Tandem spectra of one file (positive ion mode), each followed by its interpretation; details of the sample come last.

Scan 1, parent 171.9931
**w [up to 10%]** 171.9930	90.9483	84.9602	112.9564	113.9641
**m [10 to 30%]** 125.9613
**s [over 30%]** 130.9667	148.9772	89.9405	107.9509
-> Likely inorganic or metal-containing ion. Estimated probability 0.80. It comes off at 57 s.

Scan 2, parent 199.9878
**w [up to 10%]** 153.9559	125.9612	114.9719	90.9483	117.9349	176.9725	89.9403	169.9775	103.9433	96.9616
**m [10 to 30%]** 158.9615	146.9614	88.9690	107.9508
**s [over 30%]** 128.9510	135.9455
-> Likely inorganic or metal-containing ion. Estimated probability 0.80. It comes off at 58 s.

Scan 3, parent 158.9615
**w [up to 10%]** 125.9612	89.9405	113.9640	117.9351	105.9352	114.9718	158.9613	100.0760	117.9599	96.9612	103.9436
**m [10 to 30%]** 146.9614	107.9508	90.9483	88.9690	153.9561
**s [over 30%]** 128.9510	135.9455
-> Likely inorganic or metal-containing ion. Estimated probability 0.80. It comes off at 58 s.

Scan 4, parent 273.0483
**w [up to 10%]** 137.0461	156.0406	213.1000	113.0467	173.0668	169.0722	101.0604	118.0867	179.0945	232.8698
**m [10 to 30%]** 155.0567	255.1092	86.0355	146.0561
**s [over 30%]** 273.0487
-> Ion formula C8H14KN2O6+; adduct and structure open. This ion alone may not settle the call. It comes off at 40 s.

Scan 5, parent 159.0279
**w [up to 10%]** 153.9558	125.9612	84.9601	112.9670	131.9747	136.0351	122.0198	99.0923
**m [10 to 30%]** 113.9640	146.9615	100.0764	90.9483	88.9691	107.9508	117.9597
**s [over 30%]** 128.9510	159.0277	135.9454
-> Likely inorganic or metal-containing ion. Estimated probability 0.80. It comes off at 41 s.

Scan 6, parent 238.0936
**w [up to 10%]** 202.0726 [C9H8N5O+ (loss of 2 H2O)]	195.0034	168.9922	156.0495	180.8047	80.0827	155.0149
**m [10 to 30%]** 192.0885 [C8H10N5O+ (loss of CH2O2)]	194.0678 [C7H8N5O2+ (loss of C2H4O)]	84.9602	177.0652 [C7H7N5O+•]	196.9283	214.9394	187.0031	193.0726 [C8H9N4O2+ (loss of CH3NO)]
**s [over 30%]** 238.0938 [precursor]	220.0831 [C9H10N5O2+ (loss of H2O)]	178.0727 [C7H8N5O+ (loss of C2H4O2)]
-> Tentatively Biopterin, CC(O)C(O)c1cnc2[nH]c(=N)nc(O)c2n1 (C9H11N5O3, [M+H]+). Likely class: Pteridines and derivatives. Estimated probability 0.60. It comes off at 40 s.
Ranked candidates for C9H11N5O3 [M+H]+: Biopterin, CC(O)C(O)c1cnc2[nH]c(=N)nc(O)c2n1 (0.60); 7-[(1R,2S)-1,2-dihydroxypropyl]-2-imino-4aH-pteridin-4-one, CC(O)C(O)C1=NC2=NC(=N)NC(=O)C2N=C1 (0.15); something else (0.25)

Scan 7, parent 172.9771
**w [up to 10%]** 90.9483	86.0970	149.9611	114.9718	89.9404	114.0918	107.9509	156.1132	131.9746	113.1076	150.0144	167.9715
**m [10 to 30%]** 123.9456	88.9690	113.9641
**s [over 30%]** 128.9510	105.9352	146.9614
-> Likely inorganic or metal-containing ion. Estimated probability 0.80. It comes off at 39 s.

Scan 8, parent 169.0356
**w [up to 10%]** 152.0091	113.9640	98.0354 [C3H4N3O+ (loss of C2HNO2)]	99.0194 [C3H3N2O2+ (loss of C2H2N2O)]	144.0404	83.9304	128.0193	86.9563	127.9795	96.0196 [C3H2N3O+ (loss of C2H3NO2)]	119.9511	163.9769	109.0652	86.9644	151.0480
**m [10 to 30%]** 126.0300 [C4H4N3O2+ (loss of HNCO)]	141.0408 [C4H5N4O2+ (loss of CO)]
**s [over 30%]** 169.0357 [precursor]
-> Likely Uric acid, O=c1[nH]c(=O)c2[nH]c(O)nc2[nH]1 (C5H4N4O3, [M+H]+). Estimated probability 0.87. It comes off at 40 s.
Ranked candidates for C5H4N4O3 [M+H]+: Uric acid, O=c1[nH]c(=O)c2[nH]c(O)nc2[nH]1 (0.87); 2,4-dihydro-1H-pyrazolo[4,3-d]pyrimidine-3,5,7-trione, O=c1[nH]c(=O)c2[nH][nH]c(=O)c2[nH]1 (0.04); something else (0.09)

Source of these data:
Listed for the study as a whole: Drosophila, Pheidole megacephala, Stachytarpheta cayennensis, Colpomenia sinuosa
MS platform: Q Exactive
Run details: latitude and longitude as deposited: 21.63 N, 158.05 W; method: C18 reverse phase, positive mode, Q Exactive; material: insect; extract: methanol-water (4:1)
Project: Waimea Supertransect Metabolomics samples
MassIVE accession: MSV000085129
